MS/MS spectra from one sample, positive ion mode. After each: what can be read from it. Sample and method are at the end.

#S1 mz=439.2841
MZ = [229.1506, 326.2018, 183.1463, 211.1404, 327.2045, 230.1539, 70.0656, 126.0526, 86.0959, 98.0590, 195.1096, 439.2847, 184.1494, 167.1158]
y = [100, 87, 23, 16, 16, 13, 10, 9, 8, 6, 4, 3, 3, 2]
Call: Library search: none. Formula: undetermined. By mass alone: 86.0959 C5H12N+, 70.0656 C4H8N+. RT 3.8 min.

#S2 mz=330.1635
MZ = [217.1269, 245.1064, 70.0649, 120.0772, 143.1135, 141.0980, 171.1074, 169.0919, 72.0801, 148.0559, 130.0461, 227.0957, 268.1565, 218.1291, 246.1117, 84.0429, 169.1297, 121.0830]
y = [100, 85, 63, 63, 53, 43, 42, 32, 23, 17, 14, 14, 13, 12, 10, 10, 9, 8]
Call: Best ion formula, uncertain: C14H24N3O6+. RT 3.7 min.

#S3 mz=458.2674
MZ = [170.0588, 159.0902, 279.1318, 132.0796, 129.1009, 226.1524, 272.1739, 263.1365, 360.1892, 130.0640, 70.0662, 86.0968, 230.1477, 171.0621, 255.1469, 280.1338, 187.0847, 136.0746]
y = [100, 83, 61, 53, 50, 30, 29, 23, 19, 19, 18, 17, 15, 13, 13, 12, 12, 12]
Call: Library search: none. Formula: undetermined. By mass alone: 86.0968 C5H12N+. Often a marker: 86.0968 (leucine or isoleucine immonium); isomers are possible. RT 3.8 min.

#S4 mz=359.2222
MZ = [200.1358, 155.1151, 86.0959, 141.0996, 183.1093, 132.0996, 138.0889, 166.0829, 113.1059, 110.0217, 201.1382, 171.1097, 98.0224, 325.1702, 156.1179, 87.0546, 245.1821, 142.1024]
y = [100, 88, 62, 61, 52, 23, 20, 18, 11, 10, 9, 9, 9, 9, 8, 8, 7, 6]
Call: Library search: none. Formula: undetermined. By mass alone: 87.0546 C3H7N2O+, 86.0959 C5H12N+. Often a marker: 86.0959 (leucine or isoleucine immonium); isomers are possible. RT 3.5 min.

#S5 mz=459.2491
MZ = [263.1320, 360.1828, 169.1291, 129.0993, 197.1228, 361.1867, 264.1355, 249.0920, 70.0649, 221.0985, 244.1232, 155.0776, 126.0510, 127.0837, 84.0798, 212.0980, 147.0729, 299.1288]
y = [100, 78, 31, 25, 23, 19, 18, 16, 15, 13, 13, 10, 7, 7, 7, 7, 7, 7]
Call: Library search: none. Formula: undetermined. By mass alone: 84.0798 C5H10N+, 70.0649 C4H8N+. Often a marker: 70.0649 (proline immonium); isomers are possible. RT 3.7 min.

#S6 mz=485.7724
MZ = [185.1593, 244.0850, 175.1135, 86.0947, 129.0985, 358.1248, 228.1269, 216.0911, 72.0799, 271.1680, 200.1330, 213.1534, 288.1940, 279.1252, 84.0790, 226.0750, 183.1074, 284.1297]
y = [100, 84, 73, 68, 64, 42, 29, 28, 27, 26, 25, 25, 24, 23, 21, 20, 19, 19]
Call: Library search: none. Formula: undetermined. By mass alone: 72.0799 C4H10N+. RT 3.7 min.

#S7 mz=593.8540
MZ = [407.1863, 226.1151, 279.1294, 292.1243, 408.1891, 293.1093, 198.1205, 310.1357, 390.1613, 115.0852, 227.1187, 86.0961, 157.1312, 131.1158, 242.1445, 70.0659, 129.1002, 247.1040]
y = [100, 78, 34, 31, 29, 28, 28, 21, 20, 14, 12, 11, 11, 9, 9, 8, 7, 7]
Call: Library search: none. Formula: undetermined. By mass alone: 86.0961 C5H12N+, 70.0659 C4H8N+. RT 3.5 min.

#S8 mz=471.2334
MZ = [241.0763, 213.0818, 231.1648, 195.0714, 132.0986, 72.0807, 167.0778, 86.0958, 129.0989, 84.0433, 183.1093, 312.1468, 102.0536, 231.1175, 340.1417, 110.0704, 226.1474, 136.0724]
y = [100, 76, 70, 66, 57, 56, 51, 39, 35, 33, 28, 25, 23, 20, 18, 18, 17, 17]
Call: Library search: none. Formula: undetermined. By mass alone: 110.0704 C5H8N3+, 86.0958 C5H12N+, 72.0807 C4H10N+. Often a marker: 110.0704 (histidine immonium), 86.0958 (leucine or isoleucine immonium); isomers are possible. RT 3.7 min.

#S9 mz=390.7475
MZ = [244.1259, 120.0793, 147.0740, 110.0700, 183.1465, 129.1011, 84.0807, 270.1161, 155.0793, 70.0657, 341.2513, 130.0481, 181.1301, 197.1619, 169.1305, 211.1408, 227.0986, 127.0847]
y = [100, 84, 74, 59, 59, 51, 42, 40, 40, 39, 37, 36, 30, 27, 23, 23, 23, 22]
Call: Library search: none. Formula: undetermined. By mass alone: 84.0807 C5H10N+, 70.0657 C4H8N+. Often a marker: 84.0807 (lysine or pipecolate immonium), 70.0657 (proline immonium); isomers are possible. RT 3.4 min.

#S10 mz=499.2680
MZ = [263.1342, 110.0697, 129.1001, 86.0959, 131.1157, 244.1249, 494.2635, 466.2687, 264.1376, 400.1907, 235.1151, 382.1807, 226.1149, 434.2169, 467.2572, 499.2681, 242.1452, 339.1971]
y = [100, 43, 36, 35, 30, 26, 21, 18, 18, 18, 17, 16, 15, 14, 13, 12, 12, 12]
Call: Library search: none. Formula: undetermined. By mass alone: 86.0959 C5H12N+. Often a marker: 86.0959 (leucine or isoleucine immonium); isomers are possible. RT 3.5 min.

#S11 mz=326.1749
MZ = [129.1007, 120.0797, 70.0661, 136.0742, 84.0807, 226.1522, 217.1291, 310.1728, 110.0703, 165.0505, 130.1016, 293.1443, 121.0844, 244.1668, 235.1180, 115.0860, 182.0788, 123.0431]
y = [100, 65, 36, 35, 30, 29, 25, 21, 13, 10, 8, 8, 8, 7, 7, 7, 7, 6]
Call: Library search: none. Formula: undetermined. By mass alone: 115.0860 C5H11N2O+, 110.0703 C5H8N3+, 84.0807 C5H10N+. Often a marker: 84.0807 (lysine or pipecolate immonium); isomers are possible. RT 3.4 min.

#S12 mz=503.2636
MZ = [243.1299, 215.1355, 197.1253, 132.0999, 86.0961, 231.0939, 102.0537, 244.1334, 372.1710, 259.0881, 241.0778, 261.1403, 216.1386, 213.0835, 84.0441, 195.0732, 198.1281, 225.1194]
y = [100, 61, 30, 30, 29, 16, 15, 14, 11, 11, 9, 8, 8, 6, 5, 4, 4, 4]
annotation = ["C6H19N4O6+", "", "C5H17N4O4+", "", "C5H12N+", "", "", "", "C23H22N3O2+", "C17H11N2O+", "", "", "", "C4H13N4O6+", "C4H6NO+", "C4H11N4O5+", "", ""]
Call: Best ion formula, uncertain: C24H35N6O6+. A better scan would help confirm this. Estimated probability 0.70. RT 3.4 min.

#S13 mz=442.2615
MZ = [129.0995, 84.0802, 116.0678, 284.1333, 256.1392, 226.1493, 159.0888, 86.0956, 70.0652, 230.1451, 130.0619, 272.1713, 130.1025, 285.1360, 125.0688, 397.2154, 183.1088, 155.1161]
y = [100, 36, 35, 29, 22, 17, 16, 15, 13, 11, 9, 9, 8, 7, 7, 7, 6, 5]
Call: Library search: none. Formula: undetermined. By mass alone: 86.0956 C5H12N+, 84.0802 C5H10N+, 70.0652 C4H8N+. Often a marker: 86.0956 (leucine or isoleucine immonium), 84.0802 (lysine or pipecolate immonium); isomers are possible. RT 3.6 min.

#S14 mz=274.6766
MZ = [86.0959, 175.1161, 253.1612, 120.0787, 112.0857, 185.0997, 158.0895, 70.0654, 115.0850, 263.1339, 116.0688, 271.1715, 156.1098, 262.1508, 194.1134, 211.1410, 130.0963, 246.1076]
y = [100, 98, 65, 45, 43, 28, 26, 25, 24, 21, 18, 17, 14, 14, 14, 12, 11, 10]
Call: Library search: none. Formula: undetermined. By mass alone: 70.0654 C4H8N+. Often a marker: 70.0654 (proline immonium); isomers are possible. RT 3.8 min.

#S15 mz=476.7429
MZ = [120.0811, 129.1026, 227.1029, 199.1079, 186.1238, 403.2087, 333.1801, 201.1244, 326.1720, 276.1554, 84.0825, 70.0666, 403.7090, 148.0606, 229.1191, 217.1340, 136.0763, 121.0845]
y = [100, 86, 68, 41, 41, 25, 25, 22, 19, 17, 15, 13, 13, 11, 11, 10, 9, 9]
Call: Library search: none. Formula: undetermined. By mass alone: 136.0763 C8H10NO+. RT 3.9 min.

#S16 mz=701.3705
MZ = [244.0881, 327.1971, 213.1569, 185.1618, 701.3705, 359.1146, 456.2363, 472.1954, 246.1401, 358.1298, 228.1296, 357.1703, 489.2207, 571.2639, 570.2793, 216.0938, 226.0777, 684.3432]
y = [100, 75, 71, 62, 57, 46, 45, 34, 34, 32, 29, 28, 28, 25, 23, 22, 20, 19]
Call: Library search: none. Formula candidates: C41H48F3N4O3+ (93% of fragment height). Precursor loses NH3 to 684.3432. RT 3.5 min.

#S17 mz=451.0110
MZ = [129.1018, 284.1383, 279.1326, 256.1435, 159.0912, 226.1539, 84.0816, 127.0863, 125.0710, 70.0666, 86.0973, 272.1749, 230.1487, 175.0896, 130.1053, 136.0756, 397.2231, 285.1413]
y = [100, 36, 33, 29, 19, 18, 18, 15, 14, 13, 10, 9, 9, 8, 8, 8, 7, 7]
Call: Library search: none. Formula: undetermined. By mass alone: 159.0912 C10H11N2+, 86.0973 C5H12N+, 84.0816 C5H10N+. Often a marker: 159.0912 (tryptophan immonium), 84.0816 (lysine or pipecolate immonium); isomers are possible. RT 3.9 min.

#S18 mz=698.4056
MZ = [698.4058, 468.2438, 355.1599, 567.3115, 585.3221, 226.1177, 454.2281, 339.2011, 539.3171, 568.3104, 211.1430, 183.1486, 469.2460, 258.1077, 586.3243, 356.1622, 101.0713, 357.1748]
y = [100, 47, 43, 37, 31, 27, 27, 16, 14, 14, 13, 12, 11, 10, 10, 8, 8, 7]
annotation = ["C32H56N7O10+ (precursor)", "", "", "C26H43N6O8+", "C26H45N6O9+", "C10H16N3O3+", "", "", "C25H43N6O7+", "", "C11H19N2O2+", "C10H19N2O+", "", "C10H16N3O5+", "", "", "C4H9N2O+", ""]
Call: C32H56N7O10+; most likely C32H55N7O10 as [M+H]+. No structure assigned. Likely class: Carboxylic acids and derivatives. A better scan would help confirm this. Estimated probability 0.91. RT 3.9 min.

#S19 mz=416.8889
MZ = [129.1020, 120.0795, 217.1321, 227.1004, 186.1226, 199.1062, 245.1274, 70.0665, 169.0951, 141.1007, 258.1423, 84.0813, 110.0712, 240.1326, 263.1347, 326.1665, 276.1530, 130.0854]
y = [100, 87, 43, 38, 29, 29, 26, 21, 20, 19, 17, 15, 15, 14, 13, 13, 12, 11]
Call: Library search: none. Formula: undetermined. By mass alone: 84.0813 C5H10N+. Often a marker: 84.0813 (lysine or pipecolate immonium); isomers are possible. RT 3.9 min.

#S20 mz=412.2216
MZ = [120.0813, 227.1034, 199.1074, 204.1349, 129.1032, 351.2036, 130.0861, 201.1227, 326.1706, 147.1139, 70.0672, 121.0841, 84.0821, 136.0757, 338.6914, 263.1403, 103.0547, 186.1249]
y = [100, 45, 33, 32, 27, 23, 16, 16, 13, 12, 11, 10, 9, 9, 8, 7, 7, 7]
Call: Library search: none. Formula: undetermined. By mass alone: 103.0547 C8H7+. RT 3.9 min.

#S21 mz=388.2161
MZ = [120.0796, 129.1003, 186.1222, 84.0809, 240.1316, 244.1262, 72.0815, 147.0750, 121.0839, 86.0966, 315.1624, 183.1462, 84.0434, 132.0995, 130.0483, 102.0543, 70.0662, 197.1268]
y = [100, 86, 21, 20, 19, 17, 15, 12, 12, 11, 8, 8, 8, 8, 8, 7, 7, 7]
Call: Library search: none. Formula: undetermined. By mass alone: 102.0543 C4H8NO2+, 86.0966 C5H12N+, 84.0809 C5H10N+, 72.0815 C4H10N+. Often a marker: 84.0809 (lysine or pipecolate immonium); isomers are possible. RT 3.4 min.

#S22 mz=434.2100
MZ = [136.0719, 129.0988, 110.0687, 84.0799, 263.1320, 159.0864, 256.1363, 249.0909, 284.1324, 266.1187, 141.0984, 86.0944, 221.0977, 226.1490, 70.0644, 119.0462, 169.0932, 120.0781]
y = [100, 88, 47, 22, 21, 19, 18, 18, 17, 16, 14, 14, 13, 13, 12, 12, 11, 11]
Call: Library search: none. Formula: undetermined. By mass alone: 84.0799 C5H10N+, 70.0644 C4H8N+. Often a marker: 84.0799 (lysine or pipecolate immonium); isomers are possible. RT 3.6 min.

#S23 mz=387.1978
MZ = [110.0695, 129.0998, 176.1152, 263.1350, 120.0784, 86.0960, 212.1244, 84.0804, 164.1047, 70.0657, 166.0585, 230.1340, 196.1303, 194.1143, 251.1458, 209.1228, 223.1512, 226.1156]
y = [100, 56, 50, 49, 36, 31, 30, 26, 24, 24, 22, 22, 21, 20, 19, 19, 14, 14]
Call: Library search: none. Formula: undetermined. By mass alone: 86.0960 C5H12N+, 84.0804 C5H10N+, 70.0657 C4H8N+. Often a marker: 86.0960 (leucine or isoleucine immonium), 84.0804 (lysine or pipecolate immonium), 70.0657 (proline immonium); isomers are possible. RT 3.5 min.

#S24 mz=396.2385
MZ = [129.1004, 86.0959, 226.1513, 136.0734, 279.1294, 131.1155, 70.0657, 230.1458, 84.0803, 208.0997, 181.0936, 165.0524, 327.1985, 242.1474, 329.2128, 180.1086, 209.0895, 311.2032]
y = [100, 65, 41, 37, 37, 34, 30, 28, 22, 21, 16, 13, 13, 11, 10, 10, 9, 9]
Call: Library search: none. Formula: undetermined. By mass alone: 86.0959 C5H12N+, 84.0803 C5H10N+, 70.0657 C4H8N+. Often a marker: 86.0959 (leucine or isoleucine immonium), 84.0803 (lysine or pipecolate immonium), 70.0657 (proline immonium); isomers are possible. RT 3.5 min.

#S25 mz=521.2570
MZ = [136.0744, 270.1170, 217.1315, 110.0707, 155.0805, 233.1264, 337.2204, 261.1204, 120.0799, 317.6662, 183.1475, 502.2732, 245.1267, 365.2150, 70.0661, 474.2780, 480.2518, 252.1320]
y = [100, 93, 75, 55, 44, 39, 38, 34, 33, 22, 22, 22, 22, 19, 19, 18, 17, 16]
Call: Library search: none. Formula: undetermined. By mass alone: 110.0707 C5H8N3+, 70.0661 C4H8N+. Often a marker: 110.0707 (histidine immonium), 70.0661 (proline immonium); isomers are possible. RT 3.8 min.

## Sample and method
Source given for the study: food metagenome
Mass spectrometer: maXis
Study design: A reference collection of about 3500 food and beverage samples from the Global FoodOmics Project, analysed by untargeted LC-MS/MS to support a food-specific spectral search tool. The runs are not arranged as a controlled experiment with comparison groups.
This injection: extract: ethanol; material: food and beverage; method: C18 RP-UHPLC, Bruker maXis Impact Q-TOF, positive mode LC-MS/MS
Project: Global Foodomics dataset 3500
